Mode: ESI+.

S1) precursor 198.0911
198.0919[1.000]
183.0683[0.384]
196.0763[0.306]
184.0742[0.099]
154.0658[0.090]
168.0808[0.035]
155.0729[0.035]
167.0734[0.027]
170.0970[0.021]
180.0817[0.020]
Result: Likely formula C13H11NO ([M+H]+, ion C13H12NO+). Confidence 0.87. It comes off at 9.3 min.
Peaks:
  198.0919 C13H12NO+ (precursor)
  183.0683 C12H9NO+•
  170.0970 C12H12N+ loss of CO
  168.0808 C12H10N+ loss of CH2O
  154.0658 C11H8N+ loss of C2H4O

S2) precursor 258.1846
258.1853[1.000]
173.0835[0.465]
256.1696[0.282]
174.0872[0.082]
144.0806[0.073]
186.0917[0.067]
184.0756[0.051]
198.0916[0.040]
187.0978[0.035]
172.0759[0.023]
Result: [M+H]+ of C17H23NO, probably HMHQ, CCCCCCCc1[nH]c2ccccc2c(=O)c1C. Confidence 0.81. It comes off at 10.0 min.
Candidates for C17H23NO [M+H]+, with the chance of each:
  HMHQ, CCCCCCCc1[nH]c2ccccc2c(=O)c1C 0.81
  none of these 0.19
Peaks:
  258.1853 C17H24NO+ (precursor)
  186.0917 C12H12NO+ (piece *CCc1[nH]c2ccccc2c(=O)c1C)
  173.0835 C11H11NO+•
  172.0759 C11H10NO+ (piece *Cc1[nH]c2ccccc2c(=O)c1C)
  144.0806 C10H10N+

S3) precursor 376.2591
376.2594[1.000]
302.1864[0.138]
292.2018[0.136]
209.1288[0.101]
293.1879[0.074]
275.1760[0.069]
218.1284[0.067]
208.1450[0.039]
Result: [M+H]+ of C21H33N3O3; best candidate, uncertain: CC(C)(C)C(=O)Nc1cc(NC(=O)C(C)(C)C)cc(NC(=O)C(C)(C)C)c1. Confidence 0.70. It comes off at 9.4 min.
Candidates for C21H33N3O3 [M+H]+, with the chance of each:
  CC(C)(C)C(=O)Nc1cc(NC(=O)C(C)(C)C)cc(NC(=O)C(C)(C)C)c1 0.70
  none of these 0.30
Peaks:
  376.2594 C21H34N3O3+ (precursor)
  302.1864 C17H24N3O2+ loss of C4H10O
  293.1879 C19H23N3+•
  292.2018 C16H26N3O2+ loss of C5H8O
  275.1760 C16H23N2O2+
  218.1284 C12H16N3O+
  209.1288 C11H17N2O2+
  208.1450 C11H18N3O+

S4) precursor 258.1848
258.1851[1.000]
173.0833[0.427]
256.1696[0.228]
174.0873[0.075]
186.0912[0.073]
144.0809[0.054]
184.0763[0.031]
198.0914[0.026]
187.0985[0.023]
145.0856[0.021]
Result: [M+H]+ of C17H23NO, probably HMHQ, CCCCCCCc1[nH]c2ccccc2c(=O)c1C. Class: Quinolines and derivatives. Confidence 0.81. It comes off at 10.0 min.
Candidates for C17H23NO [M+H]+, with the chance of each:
  HMHQ, CCCCCCCc1[nH]c2ccccc2c(=O)c1C 0.81
  none of these 0.19
Peaks:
  258.1851 C17H24NO+ (precursor)
  186.0912 C12H12NO+ (piece *CCc1[nH]c2ccccc2c(=O)c1C)
  173.0833 C11H11NO+•
  144.0809 C10H10N+

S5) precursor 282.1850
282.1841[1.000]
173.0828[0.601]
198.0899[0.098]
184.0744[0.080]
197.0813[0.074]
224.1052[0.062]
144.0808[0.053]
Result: Likely formula C19H23NO ([M+H]+, ion C19H24NO+). A better scan would help confirm this. Confidence 0.80. It comes off at 10.3 min.
Candidates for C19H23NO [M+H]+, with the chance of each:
  3-methyl-2-[(1E,3E)-nona-1,3-dienyl]-1H-quinolin-4-one, CCCCCC=CC=Cc1[nH]c2ccccc2c(=O)c1C 0.12
  2-[(2E)-3,7-dimethylocta-2,6-dienyl]-1H-quinolin-4-one, CC(C)=CCCC(C)=CCc1cc(=O)c2ccccc2[nH]1 0.05
  CCC=CCCC1CCc2cc(=O)c3ccccc3n2C1 0.04
  none of these 0.79
Peaks:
  282.1841 C19H24NO+ (precursor)
  173.0828 C11H11NO+•
  144.0808 C10H10N+

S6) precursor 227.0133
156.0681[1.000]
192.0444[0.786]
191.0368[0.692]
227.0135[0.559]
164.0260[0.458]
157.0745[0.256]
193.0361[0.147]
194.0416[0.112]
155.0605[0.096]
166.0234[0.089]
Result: Likely formula C10H8Cl2N2 ([M+H]+, ion C10H9Cl2N2+). Confidence 0.99. It comes off at 9.4 min.
Candidates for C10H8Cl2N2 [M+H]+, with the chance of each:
  aminopyrrolnitrin, Nc1c(Cl)cccc1-c1c[nH]cc1Cl 0.42
  none of these 0.58
Peaks:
  227.0135 C10H9Cl2N2+ (precursor)
  192.0444 C10H9ClN2+•
  191.0368 C10H8ClN2+ loss of HCl
  164.0260 C9H7ClN+ loss of CH2ClN

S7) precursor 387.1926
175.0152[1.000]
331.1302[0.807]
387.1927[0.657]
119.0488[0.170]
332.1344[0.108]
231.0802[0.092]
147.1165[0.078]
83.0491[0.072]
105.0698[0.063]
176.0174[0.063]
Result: Best ion formula, uncertain: C19H32O6P+. Confidence 0.66. It comes off at 9.9 min.
Candidates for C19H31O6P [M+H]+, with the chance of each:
  CC(C)(C)c1ccc(OP2(=O)OCC(CO)(CO)CO2)c(C(C)(C)C)c1 (in silico) 0.18
  none of these 0.82
Peaks:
  387.1927 C19H32O6P+ (precursor)
  331.1302 C15H24O6P+ loss of C4H8
  175.0152 C6H8O4P+
  147.1165 C11H15+
  119.0488 C8H7O+
  105.0698 C8H9+
  83.0491 C5H7O+

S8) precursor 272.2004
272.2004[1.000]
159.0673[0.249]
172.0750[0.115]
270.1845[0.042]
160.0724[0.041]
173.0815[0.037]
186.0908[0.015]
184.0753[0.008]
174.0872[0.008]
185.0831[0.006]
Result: [M+H]+ of C18H25NO; best candidate, uncertain: 2-Nonylquinolin-4(1h)-One, CCCCCCCCCc1cc(=O)c2ccccc2[nH]1. Confidence 0.58. It comes off at 10.5 min.
Candidates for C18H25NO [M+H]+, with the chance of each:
  2-Nonylquinolin-4(1h)-One, CCCCCCCCCc1cc(=O)c2ccccc2[nH]1 0.58
  3-methyl-2-octyl-1H-quinolin-4-one, CCCCCCCCc1[nH]c2ccccc2c(=O)c1C 0.04
  none of these 0.38
Peaks:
  272.2004 C18H26NO+ (precursor)
  186.0908 C12H12NO+ loss of C6H14
  172.0750 C11H10NO+
  159.0673 C10H9NO+•

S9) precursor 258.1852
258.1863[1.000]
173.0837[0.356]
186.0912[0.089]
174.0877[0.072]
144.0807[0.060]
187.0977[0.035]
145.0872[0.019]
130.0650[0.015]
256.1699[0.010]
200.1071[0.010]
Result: [M+H]+ of C17H23NO, probably HMHQ, CCCCCCCc1[nH]c2ccccc2c(=O)c1C. Class: Quinolines and derivatives. Confidence 0.83. It comes off at 9.8 min.
Candidates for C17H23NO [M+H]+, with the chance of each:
  HMHQ, CCCCCCCc1[nH]c2ccccc2c(=O)c1C 0.83
  none of these 0.17
Peaks:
  258.1863 C17H24NO+ (precursor)
  186.0912 C12H12NO+ (piece *CCc1[nH]c2ccccc2c(=O)c1C)
  173.0837 C11H11NO+•
  144.0807 C10H10N+
  130.0650 C9H8N+

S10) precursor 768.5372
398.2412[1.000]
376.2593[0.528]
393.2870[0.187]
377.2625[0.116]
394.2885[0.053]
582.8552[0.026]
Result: [2M+NH4]+ of C21H33N3O3; best candidate, uncertain: CC(C)(C)C(=O)Nc1cc(NC(=O)C(C)(C)C)cc(NC(=O)C(C)(C)C)c1. Another ion of the same compound would help confirm this. Confidence 0.65. It comes off at 9.6 min.
Peaks:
  376.2593 C21H34N3O3+

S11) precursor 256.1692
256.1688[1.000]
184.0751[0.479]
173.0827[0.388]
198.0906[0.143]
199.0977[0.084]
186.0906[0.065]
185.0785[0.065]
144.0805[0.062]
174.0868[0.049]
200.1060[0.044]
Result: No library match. Candidate ion formulas, none certain: C17H22NO+ (70% of fragment height). The first would be C17H21NO as [M+H]+. Under C17H22NO+: peaks explained: 200.1060 C13H14NO+, 198.0906 C13H12NO+, 186.0906 C12H12NO+, 184.0751 C12H10NO+, 144.0805 C10H10N+. It comes off at 10.0 min.

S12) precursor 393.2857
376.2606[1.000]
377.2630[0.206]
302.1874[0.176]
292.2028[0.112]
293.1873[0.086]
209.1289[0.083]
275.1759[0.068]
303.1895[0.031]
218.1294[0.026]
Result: [M+NH4]+ of C21H33N3O3; best candidate, uncertain: CC(C)(C)C(=O)Nc1cc(NC(=O)C(C)(C)C)cc(NC(=O)C(C)(C)C)c1. Class: Benzene and substituted derivatives. Confidence 0.51. It comes off at 9.5 min.
Candidates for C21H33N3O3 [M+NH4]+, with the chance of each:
  CC(C)(C)C(=O)Nc1cc(NC(=O)C(C)(C)C)cc(NC(=O)C(C)(C)C)c1 0.51
  N-[3,5-bis(2-methylbutanoylamino)phenyl]-2-methylbutanamide, CCC(C)C(=O)Nc1cc(NC(=O)C(C)CC)cc(NC(=O)C(C)CC)c1 0.05
  none of these 0.44
Peaks:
  376.2606 C21H34N3O3+ loss of NH3
  302.1874 C19H26O3+•
  275.1759 C16H23N2O2+
  209.1289 C11H17N2O2+

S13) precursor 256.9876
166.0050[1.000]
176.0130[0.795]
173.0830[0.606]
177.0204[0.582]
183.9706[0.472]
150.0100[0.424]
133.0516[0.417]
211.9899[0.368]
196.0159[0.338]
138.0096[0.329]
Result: Likely formula C10H6Cl2N2O2 ([M+H]+, ion C10H7Cl2N2O2+). Confidence 0.72. It comes off at 10.4 min.
Peaks:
  211.9899 C9H6Cl2N2+•
  196.0159 C9H7ClNO2+ loss of CClN
  183.9706 C8H4Cl2N+ loss of C2H3NO2
  177.0204 C9H6ClN2+ loss of CHClO2
  176.0130 C9H5ClN2+•
  166.0050 C8H5ClNO+ loss of C2H2ClNO
  150.0100 C8H5ClN+
  138.0096 C7H5ClN+
  133.0516 C8H7NO+•

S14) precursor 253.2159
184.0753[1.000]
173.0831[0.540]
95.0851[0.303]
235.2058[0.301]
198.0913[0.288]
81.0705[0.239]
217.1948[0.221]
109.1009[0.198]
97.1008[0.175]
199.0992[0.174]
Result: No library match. No formula scored well. Precursor loses H2O to 235.2058, 2 H2O to 217.1948. By mass alone: 109.1009 C8H13+, 97.1008 C7H13+, 95.0851 C7H11+, 81.0705 C6H9+. It comes off at 9.2 min.

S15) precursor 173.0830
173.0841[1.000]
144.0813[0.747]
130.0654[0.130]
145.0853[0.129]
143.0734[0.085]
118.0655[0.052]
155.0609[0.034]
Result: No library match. No formula scored well. Precursor loses CH2O to 143.0734. By mass alone: 144.0813 C10H10N+, 130.0654 C9H8N+, 118.0655 C8H8N+. It comes off at 9.3 min.

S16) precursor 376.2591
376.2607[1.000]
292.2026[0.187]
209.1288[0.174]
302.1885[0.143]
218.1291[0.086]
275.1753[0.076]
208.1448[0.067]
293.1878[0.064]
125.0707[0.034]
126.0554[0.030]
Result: [M+H]+ of C21H33N3O3, probably CC(C)(C)C(=O)Nc1cc(NC(=O)C(C)(C)C)cc(NC(=O)C(C)(C)C)c1. Class: Benzene and substituted derivatives. Confidence 0.70. It comes off at 9.7 min.
Candidates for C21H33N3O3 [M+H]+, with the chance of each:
  CC(C)(C)C(=O)Nc1cc(NC(=O)C(C)(C)C)cc(NC(=O)C(C)(C)C)c1 0.70
  none of these 0.30
Peaks:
  376.2607 C21H34N3O3+ (precursor)
  302.1885 C19H26O3+•
  293.1878 C19H23N3+•
  292.2026 C16H26N3O2+ (piece *Nc1cc(NC(=O)C(C)(C)C)cc(NC(=O)C(C)(C)C)c1)
  275.1753 C16H23N2O2+ (piece *c1cc(NC(=O)C(C)(C)C)cc(NC(=O)C(C)(C)C)c1)
  218.1291 C12H16N3O+
  209.1288 C11H17N2O2+
  208.1448 C11H18N3O+
  126.0554 C6H8NO2+
  125.0707 C6H9N2O+

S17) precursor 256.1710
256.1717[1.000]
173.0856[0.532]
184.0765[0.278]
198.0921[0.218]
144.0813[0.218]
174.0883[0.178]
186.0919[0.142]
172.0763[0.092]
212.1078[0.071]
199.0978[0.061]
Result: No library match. No formula scored well. By mass alone: 144.0813 C10H10N+. It comes off at 9.3 min.

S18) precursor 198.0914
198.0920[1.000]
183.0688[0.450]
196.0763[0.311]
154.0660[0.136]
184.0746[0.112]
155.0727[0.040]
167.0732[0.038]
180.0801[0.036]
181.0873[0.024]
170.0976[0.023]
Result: Composition C13H12NO+; not identified further. It comes off at 9.3 min.

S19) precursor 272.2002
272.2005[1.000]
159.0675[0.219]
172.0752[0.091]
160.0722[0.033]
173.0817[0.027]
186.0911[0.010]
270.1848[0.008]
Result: [M+H]+ of C18H25NO; best candidate, uncertain: 2-Nonylquinolin-4(1h)-One, CCCCCCCCCc1cc(=O)c2ccccc2[nH]1. Confidence 0.57. It comes off at 10.5 min.
Candidates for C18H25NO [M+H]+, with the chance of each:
  2-Nonylquinolin-4(1h)-One, CCCCCCCCCc1cc(=O)c2ccccc2[nH]1 0.57
  3-methyl-2-octyl-1H-quinolin-4-one, CCCCCCCCc1[nH]c2ccccc2c(=O)c1C 0.04
  none of these 0.39
Peaks:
  272.2005 C18H26NO+ (precursor)
  186.0911 C12H12NO+ loss of C6H14
  172.0752 C11H10NO+
  159.0675 C10H9NO+•

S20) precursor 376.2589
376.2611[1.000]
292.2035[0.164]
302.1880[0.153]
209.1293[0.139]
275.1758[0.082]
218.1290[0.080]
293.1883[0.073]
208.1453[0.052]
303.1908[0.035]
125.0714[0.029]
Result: [M+H]+ of C21H33N3O3, probably CC(C)(C)C(=O)Nc1cc(NC(=O)C(C)(C)C)cc(NC(=O)C(C)(C)C)c1. Class: Benzene and substituted derivatives. Confidence 0.71. It comes off at 9.7 min.
Candidates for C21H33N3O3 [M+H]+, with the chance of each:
  CC(C)(C)C(=O)Nc1cc(NC(=O)C(C)(C)C)cc(NC(=O)C(C)(C)C)c1 0.71
  none of these 0.29
Peaks:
  376.2611 C21H34N3O3+ (precursor)
  302.1880 C19H26O3+•
  292.2035 C18H28O3+•
  275.1758 C16H23N2O2+ (piece *c1cc(NC(=O)C(C)(C)C)cc(NC(=O)C(C)(C)C)c1)
  218.1290 C12H16N3O+
  208.1453 C13H20O2+•
  125.0714 C6H9N2O+

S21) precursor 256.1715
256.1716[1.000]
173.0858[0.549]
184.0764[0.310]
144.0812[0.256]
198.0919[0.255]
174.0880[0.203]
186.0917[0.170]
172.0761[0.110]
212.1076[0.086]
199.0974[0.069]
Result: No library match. No formula scored well. By mass alone: 144.0812 C10H10N+. It comes off at 9.3 min.

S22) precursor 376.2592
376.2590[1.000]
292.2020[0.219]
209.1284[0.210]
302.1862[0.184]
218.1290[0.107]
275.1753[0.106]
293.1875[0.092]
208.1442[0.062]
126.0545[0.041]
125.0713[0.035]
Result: [M+H]+ of C21H33N3O3, probably CC(C)(C)C(=O)Nc1cc(NC(=O)C(C)(C)C)cc(NC(=O)C(C)(C)C)c1. Confidence 0.71. It comes off at 9.7 min.
Candidates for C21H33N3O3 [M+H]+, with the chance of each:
  CC(C)(C)C(=O)Nc1cc(NC(=O)C(C)(C)C)cc(NC(=O)C(C)(C)C)c1 0.71
  none of these 0.29
Peaks:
  376.2590 C21H34N3O3+ (precursor)
  302.1862 C17H24N3O2+ loss of C4H10O
  293.1875 C19H23N3+•
  292.2020 C16H26N3O2+ (piece *Nc1cc(NC(=O)C(C)(C)C)cc(NC(=O)C(C)(C)C)c1)
  275.1753 C16H23N2O2+ (piece *c1cc(NC(=O)C(C)(C)C)cc(NC(=O)C(C)(C)C)c1)
  218.1290 C12H16N3O+
  209.1284 C11H17N2O2+
  208.1442 C11H18N3O+
  126.0545 C6H8NO2+
  125.0713 C6H9N2O+

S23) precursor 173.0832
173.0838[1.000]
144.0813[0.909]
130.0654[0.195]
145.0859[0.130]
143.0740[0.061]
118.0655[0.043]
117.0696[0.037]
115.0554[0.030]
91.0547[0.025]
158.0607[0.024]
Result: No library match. No formula scored well. By mass alone: 144.0813 C10H10N+, 130.0654 C9H8N+. It comes off at 9.3 min.

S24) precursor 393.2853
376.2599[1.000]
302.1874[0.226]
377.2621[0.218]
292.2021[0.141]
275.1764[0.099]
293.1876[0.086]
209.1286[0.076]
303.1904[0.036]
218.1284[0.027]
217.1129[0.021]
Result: [M+NH4]+ of C21H33N3O3; best candidate, uncertain: CC(C)(C)C(=O)Nc1cc(NC(=O)C(C)(C)C)cc(NC(=O)C(C)(C)C)c1. Confidence 0.51. It comes off at 9.5 min.
Candidates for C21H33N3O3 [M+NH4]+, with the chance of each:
  CC(C)(C)C(=O)Nc1cc(NC(=O)C(C)(C)C)cc(NC(=O)C(C)(C)C)c1 0.51
  N-[3,5-bis(2-methylbutanoylamino)phenyl]-2-methylbutanamide, CCC(C)C(=O)Nc1cc(NC(=O)C(C)CC)cc(NC(=O)C(C)CC)c1 0.05
  none of these 0.44
Peaks:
  376.2599 C21H34N3O3+ loss of NH3
  302.1874 C19H26O3+•
  292.2021 C16H26N3O2+
  275.1764 C16H23N2O2+
  209.1286 C11H17N2O2+

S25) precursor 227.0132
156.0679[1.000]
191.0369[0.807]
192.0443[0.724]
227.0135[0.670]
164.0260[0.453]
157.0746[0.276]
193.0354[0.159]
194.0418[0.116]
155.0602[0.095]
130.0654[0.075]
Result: Likely formula C10H8Cl2N2 ([M+H]+, ion C10H9Cl2N2+). Confidence 0.99. It comes off at 9.4 min.
Candidates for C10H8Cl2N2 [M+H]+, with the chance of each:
  aminopyrrolnitrin, Nc1c(Cl)cccc1-c1c[nH]cc1Cl 0.42
  none of these 0.58
Peaks:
  227.0135 C10H9Cl2N2+ (precursor)
  192.0443 C10H9ClN2+•
  191.0369 C10H8ClN2+ loss of HCl
  164.0260 C9H7ClN+ loss of CH2ClN
  130.0654 C9H8N+ loss of CHCl2N

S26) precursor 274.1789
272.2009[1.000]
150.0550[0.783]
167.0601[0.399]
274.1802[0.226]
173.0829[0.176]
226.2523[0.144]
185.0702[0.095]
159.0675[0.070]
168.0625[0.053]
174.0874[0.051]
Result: Best ion formula, uncertain: C17H24NO2+. It comes off at 10.7 min.

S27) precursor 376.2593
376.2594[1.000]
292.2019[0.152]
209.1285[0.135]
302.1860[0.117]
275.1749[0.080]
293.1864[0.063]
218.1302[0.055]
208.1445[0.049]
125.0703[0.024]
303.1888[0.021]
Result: [M+H]+ of C21H33N3O3, probably CC(C)(C)C(=O)Nc1cc(NC(=O)C(C)(C)C)cc(NC(=O)C(C)(C)C)c1. Class: Benzene and substituted derivatives. Confidence 0.71. It comes off at 9.4 min.
Candidates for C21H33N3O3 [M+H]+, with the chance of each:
  CC(C)(C)C(=O)Nc1cc(NC(=O)C(C)(C)C)cc(NC(=O)C(C)(C)C)c1 0.71
  none of these 0.29
Peaks:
  376.2594 C21H34N3O3+ (precursor)
  302.1860 C17H24N3O2+ loss of C4H10O
  293.1864 C16H25N2O3+ loss of C5H9N
  292.2019 C16H26N3O2+ (piece *Nc1cc(NC(=O)C(C)(C)C)cc(NC(=O)C(C)(C)C)c1)
  275.1749 C16H23N2O2+ (piece *c1cc(NC(=O)C(C)(C)C)cc(NC(=O)C(C)(C)C)c1)
  218.1302 C14H18O2+•
  209.1285 C11H17N2O2+
  208.1445 C11H18N3O+
  125.0703 C6H9N2O+

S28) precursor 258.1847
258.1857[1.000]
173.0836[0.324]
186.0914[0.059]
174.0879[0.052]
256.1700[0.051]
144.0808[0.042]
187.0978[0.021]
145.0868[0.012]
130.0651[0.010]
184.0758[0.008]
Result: [M+H]+ of C17H23NO, probably HMHQ, CCCCCCCc1[nH]c2ccccc2c(=O)c1C. Confidence 0.83. It comes off at 9.8 min.
Candidates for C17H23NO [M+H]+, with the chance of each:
  HMHQ, CCCCCCCc1[nH]c2ccccc2c(=O)c1C 0.83
  none of these 0.17
Peaks:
  258.1857 C17H24NO+ (precursor)
  186.0914 C12H12NO+ (piece *CCc1[nH]c2ccccc2c(=O)c1C)
  173.0836 C11H11NO+•
  144.0808 C10H10N+

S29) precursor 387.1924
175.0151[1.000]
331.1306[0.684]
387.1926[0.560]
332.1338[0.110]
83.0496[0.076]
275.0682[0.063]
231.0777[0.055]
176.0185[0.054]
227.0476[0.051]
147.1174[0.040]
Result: Best ion formula, uncertain: C21H27N2O5+. A better scan would help confirm this. It comes off at 10.0 min.

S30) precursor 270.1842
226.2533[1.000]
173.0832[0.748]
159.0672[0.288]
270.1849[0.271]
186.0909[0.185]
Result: Likely formula C18H23NO ([M+H]+, ion C18H24NO+). Class: Quinolines and derivatives. Confidence 0.71. It comes off at 10.7 min.
Candidates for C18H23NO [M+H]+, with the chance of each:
  3-methyl-2-[(E)-oct-2-enyl]-1H-quinolin-4-one, CCCCCC=CCc1[nH]c2ccccc2c(=O)c1C 0.11
  CCCCC=CCCc1cc(=O)c2ccccc2n1C (in silico) 0.08
  none of these 0.81
Peaks:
  270.1849 C18H24NO+ (precursor)
  186.0909 C12H12NO+ loss of C6H12
  173.0832 C11H11NO+•
  159.0672 C10H9NO+•

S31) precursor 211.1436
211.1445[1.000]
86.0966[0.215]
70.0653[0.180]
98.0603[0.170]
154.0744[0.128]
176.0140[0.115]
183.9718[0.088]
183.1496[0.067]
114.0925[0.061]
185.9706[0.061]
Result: Likely Cyclo(proline-leucine), CC(C)CC1NC(=O)C2CCCN2C1=O or a close isomer (C11H18N2O2, [M+H]+). Confidence 0.82. It comes off at 10.4 min.
Candidates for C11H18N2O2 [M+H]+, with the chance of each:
  Cyclo(proline-leucine), CC(C)CC1NC(=O)C2CCCN2C1=O 0.34
  none of these 0.66
Peaks:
  211.1445 C11H19N2O2+ (precursor)
  183.1496 C10H19N2O+ loss of CO
  154.0744 C7H10N2O2+•
  98.0603 C5H8NO+
  86.0966 C5H12N+
  70.0653 C4H8N+

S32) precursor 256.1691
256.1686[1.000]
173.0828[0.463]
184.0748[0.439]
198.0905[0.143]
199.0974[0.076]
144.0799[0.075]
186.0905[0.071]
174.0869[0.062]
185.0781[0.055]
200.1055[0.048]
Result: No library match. Candidate ion formulas, none certain: C17H22NO+ (61% of fragment height). The first would be C17H21NO as [M+H]+. Under C17H22NO+: fragments: 198.0905 C13H12NO+, 186.0905 C12H12NO+, 184.0748 C12H10NO+, 144.0799 C10H10N+. Precursor loses C4H8 to 200.1055. It comes off at 10.0 min.

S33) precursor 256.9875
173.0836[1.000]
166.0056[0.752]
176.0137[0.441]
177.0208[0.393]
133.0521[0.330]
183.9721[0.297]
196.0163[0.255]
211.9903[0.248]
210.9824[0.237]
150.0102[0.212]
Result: Likely formula C10H6Cl2N2O2 ([M+H]+, ion C10H7Cl2N2O2+). Confidence 0.72. It comes off at 10.3 min.
Peaks:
  211.9903 C9H6Cl2N2+•
  210.9824 C9H5Cl2N2+ loss of CH2O2
  196.0163 C9H7ClNO2+ loss of CClN
  183.9721 C8H4Cl2N+ loss of C2H3NO2
  177.0208 C9H6ClN2+ loss of CHClO2
  176.0137 C9H5ClN2+•
  166.0056 C8H5ClNO+ loss of C2H2ClNO
  150.0102 C8H5ClN+
  133.0521 C8H7NO+•

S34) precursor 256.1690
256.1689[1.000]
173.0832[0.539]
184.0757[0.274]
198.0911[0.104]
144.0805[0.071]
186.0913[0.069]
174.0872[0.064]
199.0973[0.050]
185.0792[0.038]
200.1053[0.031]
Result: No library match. Candidate ion formulas, none certain: C17H22NO+ (69% of fragment height). The first would be C17H21NO as [M+H]+. Under C17H22NO+: peaks explained: 198.0911 C13H12NO+, 186.0913 C12H12NO+, 184.0757 C12H10NO+, 144.0805 C10H10N+. It comes off at 10.0 min.

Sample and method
Sample origin: Burkholderia
Acquired on: impact
Sample metadata: extract: ethyl acetate; time: 24 h; medium: LB
Study: Burkholderia trimethoprim LB
MassIVE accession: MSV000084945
